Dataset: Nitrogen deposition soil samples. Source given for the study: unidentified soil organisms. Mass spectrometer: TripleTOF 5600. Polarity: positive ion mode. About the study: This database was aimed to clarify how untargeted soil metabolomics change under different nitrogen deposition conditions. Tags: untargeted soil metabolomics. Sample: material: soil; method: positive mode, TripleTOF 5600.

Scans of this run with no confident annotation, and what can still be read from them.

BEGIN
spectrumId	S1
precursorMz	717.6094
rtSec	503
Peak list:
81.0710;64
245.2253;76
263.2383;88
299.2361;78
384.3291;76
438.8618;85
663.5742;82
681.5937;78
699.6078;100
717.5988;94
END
Precursor loses 3 H2O to 663.5742. Low-mass fragments fit 81.0710 C6H9+. No formula scored well. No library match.

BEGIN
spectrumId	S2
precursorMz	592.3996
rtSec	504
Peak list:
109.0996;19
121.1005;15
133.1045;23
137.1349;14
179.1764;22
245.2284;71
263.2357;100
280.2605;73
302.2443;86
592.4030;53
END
No formula scored well. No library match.

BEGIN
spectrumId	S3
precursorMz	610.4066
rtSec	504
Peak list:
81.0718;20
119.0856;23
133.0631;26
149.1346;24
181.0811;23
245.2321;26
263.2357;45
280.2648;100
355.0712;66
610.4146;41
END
Low-mass fragments fit 119.0856 C9H11+. No formula scored well. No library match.

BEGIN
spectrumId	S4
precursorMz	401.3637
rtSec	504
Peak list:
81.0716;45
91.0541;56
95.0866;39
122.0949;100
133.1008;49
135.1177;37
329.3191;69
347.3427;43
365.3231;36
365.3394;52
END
Tentative composition C24H49O4+. A better scan would help confirm this.

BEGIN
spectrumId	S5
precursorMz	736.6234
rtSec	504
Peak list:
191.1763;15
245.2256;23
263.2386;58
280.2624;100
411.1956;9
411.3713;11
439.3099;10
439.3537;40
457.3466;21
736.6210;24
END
No formula scored well. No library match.

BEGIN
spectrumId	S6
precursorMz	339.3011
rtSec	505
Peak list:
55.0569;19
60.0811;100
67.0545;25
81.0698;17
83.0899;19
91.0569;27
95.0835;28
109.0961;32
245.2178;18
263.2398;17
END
Low-mass fragments fit 81.0698 C6H9+, 67.0545 C5H7+, 60.0811 C3H10N+. No formula scored well. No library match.

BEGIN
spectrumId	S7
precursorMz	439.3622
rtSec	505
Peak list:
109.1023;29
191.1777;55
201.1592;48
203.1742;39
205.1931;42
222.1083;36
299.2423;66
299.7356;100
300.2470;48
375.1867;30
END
Low-mass fragments fit 109.1023 C8H13+. No formula scored well. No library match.

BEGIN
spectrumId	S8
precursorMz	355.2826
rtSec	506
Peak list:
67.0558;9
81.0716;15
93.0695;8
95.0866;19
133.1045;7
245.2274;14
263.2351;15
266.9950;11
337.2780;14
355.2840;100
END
Ion formula C21H39O4+; adduct and structure open.

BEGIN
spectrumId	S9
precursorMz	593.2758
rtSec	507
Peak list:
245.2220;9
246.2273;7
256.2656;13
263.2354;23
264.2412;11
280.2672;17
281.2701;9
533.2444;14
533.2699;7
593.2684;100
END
No formula scored well. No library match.

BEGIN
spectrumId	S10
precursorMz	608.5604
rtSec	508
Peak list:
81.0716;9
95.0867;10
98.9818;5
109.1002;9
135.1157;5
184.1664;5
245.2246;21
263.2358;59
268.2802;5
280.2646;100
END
Low-mass fragments fit 95.0867 C7H11+. Candidate ion formulas, none certain: C38H74NO4+ (score 0.72, explains 67%). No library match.

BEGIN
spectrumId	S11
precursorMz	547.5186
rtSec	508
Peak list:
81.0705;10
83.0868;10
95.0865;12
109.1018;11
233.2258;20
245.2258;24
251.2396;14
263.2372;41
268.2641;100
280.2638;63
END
Low-mass fragments fit 109.1018 C8H13+, 95.0865 C7H11+, 83.0868 C6H11+. Candidate ion formulas, none certain: C35H67N2O2+ (score 0.48, explains 89%). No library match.

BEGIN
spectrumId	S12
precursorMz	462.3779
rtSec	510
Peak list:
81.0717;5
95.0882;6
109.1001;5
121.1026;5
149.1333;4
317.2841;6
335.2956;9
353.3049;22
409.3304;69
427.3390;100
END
Precursor loses H2O + NH3 to 427.3390. Probably MG 22:1;O2, C25H48O6, as [M+NH4]+.

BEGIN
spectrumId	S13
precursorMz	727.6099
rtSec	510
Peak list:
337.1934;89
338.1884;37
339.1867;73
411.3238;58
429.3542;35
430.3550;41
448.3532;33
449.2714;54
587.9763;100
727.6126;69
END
No formula scored well. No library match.

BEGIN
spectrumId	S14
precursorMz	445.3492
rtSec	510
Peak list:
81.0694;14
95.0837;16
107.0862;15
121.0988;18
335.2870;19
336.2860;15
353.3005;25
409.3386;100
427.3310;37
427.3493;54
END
Ion formula C25H49O6+; adduct and structure open. A better scan would help confirm this. Much of the strong signal is not assigned to this ion.

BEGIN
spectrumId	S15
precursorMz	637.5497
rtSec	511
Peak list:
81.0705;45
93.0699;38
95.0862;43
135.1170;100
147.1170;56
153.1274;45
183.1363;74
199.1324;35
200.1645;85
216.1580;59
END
Tentative composition C38H73N2O5+. A better scan would help confirm this.

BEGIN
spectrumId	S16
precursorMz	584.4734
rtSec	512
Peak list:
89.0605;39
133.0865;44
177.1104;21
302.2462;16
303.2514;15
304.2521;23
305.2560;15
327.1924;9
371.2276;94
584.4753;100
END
[M+NH4]+ of C30H62O9; a weak lead is CCCCCCCCCCCCCCOCCOCCOCCOCCOCCOCCOCCOCCO or something close to it.
Chance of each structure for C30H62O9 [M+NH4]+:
CCCCCCCCCCCCCCOCCOCCOCCOCCOCCOCCOCCOCCO (0.35)
CCCCCCCCCCCCC(C)OCCOCCOCCOCCOCCOCCOCCOCCO (in silico) (0.05)
other (0.60)

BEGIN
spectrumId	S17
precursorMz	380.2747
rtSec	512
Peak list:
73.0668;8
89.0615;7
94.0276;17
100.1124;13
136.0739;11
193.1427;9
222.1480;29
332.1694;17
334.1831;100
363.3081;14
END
Low-mass fragments fit 100.1124 C6H14N+. No formula scored well. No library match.

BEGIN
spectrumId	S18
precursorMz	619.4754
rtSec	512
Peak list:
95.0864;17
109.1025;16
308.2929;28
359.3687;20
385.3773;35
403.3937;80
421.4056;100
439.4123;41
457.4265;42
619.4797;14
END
Precursor loses C6H12O6 to 439.4123. C34H67O9+; most likely C34H66O9 as [M+H]+. No structure assigned. Likely class: Fatty Acyls.
Chance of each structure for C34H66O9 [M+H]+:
1-(O-glucopyranosyl)-3-keto-(1,25R,27R)-octacosanetriol, CC(O)CC(O)CCCCCCCCCCCCCCCCCCCCCC(=O)CCOC1OC(CO)C(O)C(O)C1O (0.15)
other (0.85)

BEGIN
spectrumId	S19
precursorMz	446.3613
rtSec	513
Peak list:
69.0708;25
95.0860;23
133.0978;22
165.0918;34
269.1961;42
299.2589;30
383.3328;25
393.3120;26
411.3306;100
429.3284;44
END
Tentative composition C28H48NO3+.

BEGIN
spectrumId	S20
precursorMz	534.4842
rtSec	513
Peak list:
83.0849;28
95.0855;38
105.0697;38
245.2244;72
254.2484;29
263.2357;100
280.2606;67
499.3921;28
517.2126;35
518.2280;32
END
Low-mass fragments fit 95.0855 C7H11+, 83.0849 C6H11+. No formula scored well. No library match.

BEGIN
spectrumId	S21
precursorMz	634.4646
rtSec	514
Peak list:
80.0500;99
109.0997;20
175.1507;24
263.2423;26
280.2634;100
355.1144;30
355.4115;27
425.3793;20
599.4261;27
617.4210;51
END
Precursor loses H2O + NH3 to 599.4261. Low-mass fragments fit 80.0500 C5H6N+. No formula scored well. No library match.

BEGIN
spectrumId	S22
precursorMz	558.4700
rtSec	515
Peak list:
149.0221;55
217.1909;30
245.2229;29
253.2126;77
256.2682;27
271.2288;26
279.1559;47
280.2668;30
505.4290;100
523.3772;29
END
No formula scored well. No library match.

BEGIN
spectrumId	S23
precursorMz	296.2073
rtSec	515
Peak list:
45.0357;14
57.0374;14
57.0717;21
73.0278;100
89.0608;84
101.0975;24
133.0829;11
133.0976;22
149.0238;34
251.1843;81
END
Precursor loses CH3NO to 251.1843. C13H30NO6+; most likely C13H26O6 as [M+NH4]+. No structure assigned.
Chance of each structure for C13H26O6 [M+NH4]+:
CCCCOCCOCCOCCOCCOC=O (in silico) (0.22)
other (0.78)

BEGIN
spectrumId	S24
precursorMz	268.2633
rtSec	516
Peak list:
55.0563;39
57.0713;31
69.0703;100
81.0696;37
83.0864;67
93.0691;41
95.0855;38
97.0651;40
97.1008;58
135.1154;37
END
Tentatively the lipid FA 17:1 amide (C17H33NO, [M+H]+).

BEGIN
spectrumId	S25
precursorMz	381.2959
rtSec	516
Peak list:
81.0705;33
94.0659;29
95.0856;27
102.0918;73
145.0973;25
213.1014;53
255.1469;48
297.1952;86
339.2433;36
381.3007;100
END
Low-mass fragments fit 95.0856 C7H11+, 94.0659 C6H8N+, 81.0705 C6H9+. No formula scored well. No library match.

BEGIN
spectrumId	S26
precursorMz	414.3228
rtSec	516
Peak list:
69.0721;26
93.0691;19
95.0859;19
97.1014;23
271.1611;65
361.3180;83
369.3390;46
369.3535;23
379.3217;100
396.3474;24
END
Low-mass fragments fit 97.1014 C7H13+, 95.0859 C7H11+. No formula scored well. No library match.

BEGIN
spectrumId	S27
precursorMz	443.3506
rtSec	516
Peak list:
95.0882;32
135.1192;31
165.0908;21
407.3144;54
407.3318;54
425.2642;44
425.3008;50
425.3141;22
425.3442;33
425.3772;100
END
Precursor loses 2 H2O to 407.3318. Ion formula C29H47O3+; adduct and structure open. A better scan would help confirm this.

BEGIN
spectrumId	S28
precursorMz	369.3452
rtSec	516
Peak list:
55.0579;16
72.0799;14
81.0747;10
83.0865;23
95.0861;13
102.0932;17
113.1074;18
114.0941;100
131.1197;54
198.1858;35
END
Low-mass fragments fit 113.1074 C6H13N2+, 83.0865 C6H11+, 72.0799 C4H10N+. No formula scored well. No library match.

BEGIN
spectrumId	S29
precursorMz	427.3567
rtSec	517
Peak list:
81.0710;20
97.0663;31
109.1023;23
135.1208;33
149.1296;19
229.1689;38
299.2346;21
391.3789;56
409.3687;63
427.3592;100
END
Tentative composition C29H47O2+. The call may need more than this one scan.

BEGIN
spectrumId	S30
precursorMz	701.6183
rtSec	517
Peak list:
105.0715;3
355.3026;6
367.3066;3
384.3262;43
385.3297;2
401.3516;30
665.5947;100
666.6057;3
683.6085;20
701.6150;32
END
Precursor loses H2O to 683.6085, 2 H2O to 665.5947. [M+H]+ of C44H80N2O4; a weak lead is CCCCCCC(O)CCCCCCCCCCC(=O)NCc1cccc(CNC(=O)CCCCCCCCCCC(O)CCCCCC)c1 or something close to it.
Chance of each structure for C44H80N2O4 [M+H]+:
CCCCCCC(O)CCCCCCCCCCC(=O)NCc1cccc(CNC(=O)CCCCCCCCCCC(O)CCCCCC)c1 (0.55)
CCCCCCC(O)CCCCCCCCCCC(=O)NCc1ccc(CNC(=O)CCCCCCCCCCC(O)CCCCCC)cc1 (0.05)
other (0.40)
